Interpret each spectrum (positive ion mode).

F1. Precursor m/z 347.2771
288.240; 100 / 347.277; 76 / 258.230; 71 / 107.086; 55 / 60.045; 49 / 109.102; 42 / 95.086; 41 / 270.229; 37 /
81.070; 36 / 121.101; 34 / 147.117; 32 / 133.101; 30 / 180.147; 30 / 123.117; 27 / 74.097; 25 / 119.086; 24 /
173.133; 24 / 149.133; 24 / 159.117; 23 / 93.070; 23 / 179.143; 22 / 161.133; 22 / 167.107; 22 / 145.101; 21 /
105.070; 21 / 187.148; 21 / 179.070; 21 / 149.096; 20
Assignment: The ion is C22H36NO2+. Class: Prenol lipids. The selected precursor is its M+1 isotope peak. RT 6.3 min.

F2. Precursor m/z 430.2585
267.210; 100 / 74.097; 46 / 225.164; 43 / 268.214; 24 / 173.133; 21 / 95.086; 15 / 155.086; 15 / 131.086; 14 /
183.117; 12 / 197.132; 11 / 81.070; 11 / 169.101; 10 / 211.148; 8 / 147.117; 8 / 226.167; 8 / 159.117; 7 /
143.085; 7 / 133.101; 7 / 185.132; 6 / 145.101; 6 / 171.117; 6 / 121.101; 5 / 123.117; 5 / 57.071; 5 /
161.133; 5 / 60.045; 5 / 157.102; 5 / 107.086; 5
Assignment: Tentative composition C25H36NO5+. RT 6.4 min.
Peak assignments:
- 267.210 C20H27+
- 225.164 C17H21+
- 211.148 C16H19+
- 197.132 C15H17+
- 183.117 C14H15+
- 169.101 C13H13+
- 155.086 C12H11+
- 143.085 C11H11+
- 107.086 C8H11+
- 95.086 C7H11+
- 81.070 C6H9+
- 74.097 C4H12N+
- 60.045 C2H6NO+
- 57.071 C4H9+

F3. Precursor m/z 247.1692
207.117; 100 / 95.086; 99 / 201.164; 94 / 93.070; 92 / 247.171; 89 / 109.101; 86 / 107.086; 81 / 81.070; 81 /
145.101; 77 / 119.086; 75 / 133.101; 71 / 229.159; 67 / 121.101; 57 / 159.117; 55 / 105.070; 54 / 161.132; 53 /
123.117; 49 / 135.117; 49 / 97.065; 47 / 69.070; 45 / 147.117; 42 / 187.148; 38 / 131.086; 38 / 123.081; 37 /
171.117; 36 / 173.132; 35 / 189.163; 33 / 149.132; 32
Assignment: The ion is C16H23O2+. RT 6.4 min.
Peak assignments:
- 247.171 precursor
- 229.159 C16H21O+ (H2O lost)
- 201.164 C15H21+ (CH2O2 lost)
- 189.163 C14H21+ (C2H2O2 lost)
- 187.148 C14H19+ (C2H4O2 lost)
- 123.081 C8H11O+
- 119.086 C9H11+
- 109.101 C8H13+
- 107.086 C8H11+
- 105.070 C8H9+
- 97.065 C6H9O+
- 95.086 C7H11+
- 93.070 C7H9+
- 81.070 C6H9+
- 69.070 C5H9+

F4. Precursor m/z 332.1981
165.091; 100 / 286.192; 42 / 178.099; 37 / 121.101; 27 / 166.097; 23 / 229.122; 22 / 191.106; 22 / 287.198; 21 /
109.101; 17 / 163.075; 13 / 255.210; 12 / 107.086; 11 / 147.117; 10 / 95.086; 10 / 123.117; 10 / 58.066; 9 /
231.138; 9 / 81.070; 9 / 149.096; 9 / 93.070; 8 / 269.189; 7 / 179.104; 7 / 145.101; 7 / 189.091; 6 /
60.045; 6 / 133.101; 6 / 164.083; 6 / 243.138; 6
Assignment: The ion is C21H27NNaO+. This ion alone may not settle the call. Some main peaks are unassigned, so the spectrum may be mixed. RT 6.4 min.

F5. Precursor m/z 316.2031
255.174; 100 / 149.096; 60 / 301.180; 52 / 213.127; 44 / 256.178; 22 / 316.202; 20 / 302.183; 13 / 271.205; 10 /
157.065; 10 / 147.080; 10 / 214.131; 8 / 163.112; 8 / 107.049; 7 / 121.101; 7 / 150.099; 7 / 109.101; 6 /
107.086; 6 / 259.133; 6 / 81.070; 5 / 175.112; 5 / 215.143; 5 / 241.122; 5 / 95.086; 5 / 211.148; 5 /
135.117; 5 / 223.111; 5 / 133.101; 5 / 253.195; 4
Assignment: Fragments with one fitting formula: 163.112 C11H15O+, 149.096 C10H13O+, 109.101 C8H13+, 107.086 C8H11+, 107.049 C7H7O+. RT 6.4 min.

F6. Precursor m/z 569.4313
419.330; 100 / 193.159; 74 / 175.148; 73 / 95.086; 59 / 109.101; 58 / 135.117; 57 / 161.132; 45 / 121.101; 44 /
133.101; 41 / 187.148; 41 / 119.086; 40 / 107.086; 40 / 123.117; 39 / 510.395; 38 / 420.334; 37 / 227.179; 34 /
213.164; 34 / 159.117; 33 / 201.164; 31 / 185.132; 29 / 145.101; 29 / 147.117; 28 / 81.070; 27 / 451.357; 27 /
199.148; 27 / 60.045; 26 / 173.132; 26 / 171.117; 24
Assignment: Ranked ion formulas (unconfirmed): C35H57N2O4+ 0.79. Assuming C35H57N2O4+: assigned ions: 510.395 C33H52NO3+, 451.357 C31H47O2+, 419.330 C30H43O+, 227.179 C17H23+, 213.164 C16H21+, 201.164 C15H21+, 199.148 C15H19+, 193.159 C13H21O+, 187.148 C14H19+, 175.148 C13H19+, 119.086 C9H11+, 109.101 C8H13+, 107.086 C8H11+, 95.086 C7H11+, 81.070 C6H9+, 60.045 C2H6NO+. RT 6.5 min.

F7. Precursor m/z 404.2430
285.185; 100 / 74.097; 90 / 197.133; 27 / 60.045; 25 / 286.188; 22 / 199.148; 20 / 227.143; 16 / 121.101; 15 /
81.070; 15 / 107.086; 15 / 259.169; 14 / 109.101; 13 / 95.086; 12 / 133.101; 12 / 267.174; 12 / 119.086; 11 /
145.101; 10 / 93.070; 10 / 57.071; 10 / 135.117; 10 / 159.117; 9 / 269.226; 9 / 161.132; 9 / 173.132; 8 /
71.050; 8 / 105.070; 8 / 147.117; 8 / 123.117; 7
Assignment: Tentative composition C23H34NO5+. RT 6.5 min.
Peak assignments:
- 285.185 C19H25O2+
- 269.226 C20H29+
- 267.174 C19H23O+
- 259.169 C17H23O2+
- 227.143 C16H19O+
- 199.148 C15H19+
- 197.133 C15H17+
- 119.086 C9H11+
- 109.101 C8H13+
- 107.086 C8H11+
- 105.070 C8H9+
- 95.086 C7H11+
- 93.070 C7H9+
- 81.070 C6H9+
- 74.097 C4H12N+
- 71.050 C4H7O+
- 60.045 C2H6NO+
- 57.071 C4H9+

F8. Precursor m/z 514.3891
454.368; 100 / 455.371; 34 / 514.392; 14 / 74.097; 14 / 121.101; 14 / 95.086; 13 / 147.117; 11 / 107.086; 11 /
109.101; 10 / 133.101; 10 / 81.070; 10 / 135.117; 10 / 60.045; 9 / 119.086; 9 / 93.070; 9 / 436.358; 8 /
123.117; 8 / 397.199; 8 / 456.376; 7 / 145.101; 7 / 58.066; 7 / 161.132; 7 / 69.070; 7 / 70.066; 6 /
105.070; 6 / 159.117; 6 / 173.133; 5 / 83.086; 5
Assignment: Fragments with one fitting formula: 119.086 C9H11+, 109.101 C8H13+, 107.086 C8H11+, 105.070 C8H9+, 95.086 C7H11+, 93.070 C7H9+, 81.070 C6H9+. RT 6.5 min.

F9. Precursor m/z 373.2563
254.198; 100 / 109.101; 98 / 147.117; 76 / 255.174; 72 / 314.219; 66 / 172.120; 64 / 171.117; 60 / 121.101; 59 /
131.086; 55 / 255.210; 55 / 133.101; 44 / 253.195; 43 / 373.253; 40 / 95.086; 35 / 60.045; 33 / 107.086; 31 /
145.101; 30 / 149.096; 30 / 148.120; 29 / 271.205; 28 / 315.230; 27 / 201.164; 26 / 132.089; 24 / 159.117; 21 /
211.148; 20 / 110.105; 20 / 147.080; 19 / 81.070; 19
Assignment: Fragments with one fitting formula: 149.096 C10H13O+, 109.101 C8H13+, 107.086 C8H11+, 95.086 C7H11+, 81.070 C6H9+. RT 6.5 min.

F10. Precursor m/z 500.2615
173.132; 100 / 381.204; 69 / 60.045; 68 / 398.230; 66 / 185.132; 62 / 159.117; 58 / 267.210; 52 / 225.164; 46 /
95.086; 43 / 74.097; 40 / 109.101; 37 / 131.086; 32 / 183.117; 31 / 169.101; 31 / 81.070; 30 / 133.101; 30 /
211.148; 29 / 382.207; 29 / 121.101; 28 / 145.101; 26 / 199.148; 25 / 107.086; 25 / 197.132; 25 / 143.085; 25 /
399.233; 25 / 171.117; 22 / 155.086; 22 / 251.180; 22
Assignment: Fragments with one fitting formula: 169.101 C13H13+, 155.086 C12H11+, 143.085 C11H11+, 109.101 C8H13+, 107.086 C8H11+, 95.086 C7H11+, 81.070 C6H9+, 74.097 C4H12N+. RT 6.6 min.

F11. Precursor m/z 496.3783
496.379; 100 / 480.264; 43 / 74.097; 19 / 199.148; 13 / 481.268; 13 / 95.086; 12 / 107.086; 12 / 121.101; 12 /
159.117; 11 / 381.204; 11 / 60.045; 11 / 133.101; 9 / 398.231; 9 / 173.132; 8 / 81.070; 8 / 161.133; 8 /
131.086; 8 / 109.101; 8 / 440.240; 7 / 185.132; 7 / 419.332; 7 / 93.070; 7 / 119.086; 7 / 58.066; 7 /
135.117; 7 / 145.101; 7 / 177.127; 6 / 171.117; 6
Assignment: Tentative composition C32H50NO3+. RT 6.6 min.
Peak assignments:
- 496.379 precursor
- 419.332 C30H43O+ (C2H7NO2 lost)
- 199.148 C15H19+
- 177.127 C12H17O+
- 119.086 C9H11+
- 109.101 C8H13+
- 107.086 C8H11+
- 95.086 C7H11+
- 93.070 C7H9+
- 81.070 C6H9+
- 74.097 C4H12N+
- 60.045 C2H6NO+
- 58.066 C3H8N+

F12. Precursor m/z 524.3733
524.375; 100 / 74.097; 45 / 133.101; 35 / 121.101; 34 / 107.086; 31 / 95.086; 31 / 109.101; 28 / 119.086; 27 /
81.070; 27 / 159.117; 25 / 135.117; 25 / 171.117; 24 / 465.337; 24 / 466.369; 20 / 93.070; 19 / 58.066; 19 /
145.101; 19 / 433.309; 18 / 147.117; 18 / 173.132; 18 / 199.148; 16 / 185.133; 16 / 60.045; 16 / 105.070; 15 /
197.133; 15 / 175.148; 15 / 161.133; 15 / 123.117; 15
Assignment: Tentative composition C33H50NO4+. RT 6.6 min.
Peak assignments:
- 524.375 precursor
- 466.369 C31H48NO2+ (C2H2O2 lost)
- 465.337 C31H45O3+ (C2H5NO lost)
- 433.309 C30H41O2+ (C3H9NO2 lost)
- 199.148 C15H19+
- 197.133 C15H17+
- 175.148 C13H19+
- 119.086 C9H11+
- 109.101 C8H13+
- 107.086 C8H11+
- 105.070 C8H9+
- 95.086 C7H11+
- 93.070 C7H9+
- 81.070 C6H9+
- 74.097 C4H12N+
- 60.045 C2H6NO+
- 58.066 C3H8N+

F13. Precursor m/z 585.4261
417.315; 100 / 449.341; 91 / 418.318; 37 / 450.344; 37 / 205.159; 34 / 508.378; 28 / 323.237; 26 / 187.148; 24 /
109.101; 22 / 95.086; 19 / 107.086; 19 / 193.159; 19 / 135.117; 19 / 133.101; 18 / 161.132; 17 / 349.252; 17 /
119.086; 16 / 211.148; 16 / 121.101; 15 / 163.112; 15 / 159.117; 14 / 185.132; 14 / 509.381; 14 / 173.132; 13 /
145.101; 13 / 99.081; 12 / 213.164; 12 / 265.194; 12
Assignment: Fragments with one fitting formula: 163.112 C11H15O+, 119.086 C9H11+, 109.101 C8H13+, 107.086 C8H11+, 99.081 C6H11O+, 95.086 C7H11+. RT 6.6 min.

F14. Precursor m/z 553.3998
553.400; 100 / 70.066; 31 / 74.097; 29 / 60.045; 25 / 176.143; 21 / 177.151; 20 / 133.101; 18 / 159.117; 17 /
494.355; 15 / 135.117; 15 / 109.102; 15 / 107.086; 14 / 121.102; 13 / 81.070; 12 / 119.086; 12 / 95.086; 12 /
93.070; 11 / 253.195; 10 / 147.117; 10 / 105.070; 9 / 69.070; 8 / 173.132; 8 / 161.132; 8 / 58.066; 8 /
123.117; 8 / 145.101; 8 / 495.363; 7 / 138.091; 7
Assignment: Fragments with one fitting formula: 119.086 C9H11+, 109.102 C8H13+, 107.086 C8H11+, 105.070 C8H9+, 95.086 C7H11+, 93.070 C7H9+, 81.070 C6H9+. RT 6.6 min.

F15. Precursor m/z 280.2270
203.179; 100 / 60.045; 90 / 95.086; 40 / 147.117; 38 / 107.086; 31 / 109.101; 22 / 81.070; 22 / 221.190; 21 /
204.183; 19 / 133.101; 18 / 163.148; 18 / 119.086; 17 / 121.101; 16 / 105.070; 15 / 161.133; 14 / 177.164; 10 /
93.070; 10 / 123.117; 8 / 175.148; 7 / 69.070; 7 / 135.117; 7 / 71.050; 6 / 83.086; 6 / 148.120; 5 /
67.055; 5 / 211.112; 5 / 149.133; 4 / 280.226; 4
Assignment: Likely formula C17H29NO2 ([M+H]+, ion C17H30NO2+). RT 6.7 min.
Peak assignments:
- 280.226 precursor
- 221.190 C15H25O+ (C2H5NO lost)
- 203.179 C15H23+ (C2H7NO2 lost)
- 177.164 C13H21+
- 175.148 C13H19+
- 163.148 C12H19+
- 119.086 C9H11+
- 109.101 C8H13+
- 107.086 C8H11+
- 105.070 C8H9+
- 95.086 C7H11+
- 93.070 C7H9+
- 83.086 C6H11+
- 81.070 C6H9+
- 71.050 C4H7O+
- 69.070 C5H9+
- 67.055 C5H7+
- 60.045 C2H6NO+

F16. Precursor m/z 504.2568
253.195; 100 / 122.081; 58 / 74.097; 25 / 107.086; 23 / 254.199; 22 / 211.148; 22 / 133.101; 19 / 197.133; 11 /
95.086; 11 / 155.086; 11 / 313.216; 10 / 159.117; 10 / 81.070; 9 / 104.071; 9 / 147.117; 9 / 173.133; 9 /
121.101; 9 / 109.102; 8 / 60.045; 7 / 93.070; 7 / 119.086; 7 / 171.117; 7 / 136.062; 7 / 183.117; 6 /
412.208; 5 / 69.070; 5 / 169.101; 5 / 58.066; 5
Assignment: Fragments with one fitting formula: 169.101 C13H13+, 155.086 C12H11+, 136.062 C5H6N5+, 122.081 C4H12NO3+, 119.086 C9H11+, 109.102 C8H13+, 107.086 C8H11+, 104.071 C4H10NO2+, 95.086 C7H11+, 93.070 C7H9+, 81.070 C6H9+. Ranked ion formulas (unconfirmed): C25H39NNaO8+ 0.16. RT 6.7 min.

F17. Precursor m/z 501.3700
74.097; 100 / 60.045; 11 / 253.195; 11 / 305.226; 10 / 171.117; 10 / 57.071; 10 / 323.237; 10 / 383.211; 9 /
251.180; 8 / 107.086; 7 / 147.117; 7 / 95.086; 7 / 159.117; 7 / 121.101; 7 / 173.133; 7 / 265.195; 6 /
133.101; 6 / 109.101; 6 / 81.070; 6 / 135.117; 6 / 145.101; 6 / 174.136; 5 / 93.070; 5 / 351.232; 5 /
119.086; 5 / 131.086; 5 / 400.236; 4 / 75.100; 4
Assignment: Fragments with one fitting formula: 109.101 C8H13+, 107.086 C8H11+, 95.086 C7H11+, 81.070 C6H9+. RT 6.8 min.

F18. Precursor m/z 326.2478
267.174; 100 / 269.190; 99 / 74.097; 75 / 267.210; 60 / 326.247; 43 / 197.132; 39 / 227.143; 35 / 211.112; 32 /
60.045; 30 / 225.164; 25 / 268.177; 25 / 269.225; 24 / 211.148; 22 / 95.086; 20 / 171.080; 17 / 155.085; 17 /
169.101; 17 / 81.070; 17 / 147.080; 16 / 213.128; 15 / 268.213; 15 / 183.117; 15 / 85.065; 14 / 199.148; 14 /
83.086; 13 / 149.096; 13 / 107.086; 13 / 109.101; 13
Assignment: Tentative composition C22H32NO+. RT 6.8 min.
Peak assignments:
- 326.247 precursor
- 269.190 C19H25O+ (C3H7N lost)
- 267.210 C20H27+ (C2H5NO lost)
- 267.174 C19H23O+ (C3H9N lost)
- 227.143 C16H19O+ (C6H13N lost)
- 225.164 C17H21+
- 213.128 C15H17O+
- 211.148 C16H19+
- 211.112 C15H15O+
- 199.148 C15H19+
- 197.132 C15H17+
- 183.117 C14H15+
- 171.080 C12H11O+
- 169.101 C13H13+
- 155.085 C12H11+
- 149.096 C10H13O+
- 147.080 C10H11O+
- 109.101 C8H13+
- 107.086 C8H11+
- 95.086 C7H11+
- 85.065 C5H9O+
- 83.086 C6H11+
- 81.070 C6H9+
- 74.097 C4H12N+
- 60.045 C2H6NO+

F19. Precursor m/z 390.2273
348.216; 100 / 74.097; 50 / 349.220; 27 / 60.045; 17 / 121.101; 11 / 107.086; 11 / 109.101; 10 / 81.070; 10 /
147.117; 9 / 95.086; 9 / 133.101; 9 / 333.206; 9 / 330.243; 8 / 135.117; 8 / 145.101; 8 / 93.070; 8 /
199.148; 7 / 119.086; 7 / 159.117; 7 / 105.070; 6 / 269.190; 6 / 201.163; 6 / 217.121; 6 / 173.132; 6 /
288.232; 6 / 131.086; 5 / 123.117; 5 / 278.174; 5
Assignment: Tentative composition C22H32NO5+. This ion alone may not settle the call. RT 6.8 min.
Peak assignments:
- 348.216 C20H30NO4+ (C2H2O lost)
- 333.206 C20H29O4+ (C2H3NO lost)
- 288.232 C19H30NO+
- 278.174 C16H24NO3+
- 269.190 C19H25O+
- 201.163 C15H21+
- 199.148 C15H19+
- 119.086 C9H11+
- 109.101 C8H13+
- 107.086 C8H11+
- 105.070 C8H9+
- 95.086 C7H11+
- 93.070 C7H9+
- 81.070 C6H9+
- 74.097 C4H12N+
- 60.045 C2H6NO+

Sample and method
Source given for the study: environmental samples
MS platform: Q Exactive HF
Preparation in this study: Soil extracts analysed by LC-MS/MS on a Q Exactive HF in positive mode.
Material: forest soil
Method: positive mode LC-MS/MS, Q Exactive HF
Setting: forest
Data set: Tuebingen Forest Soil Meta-Metabolome
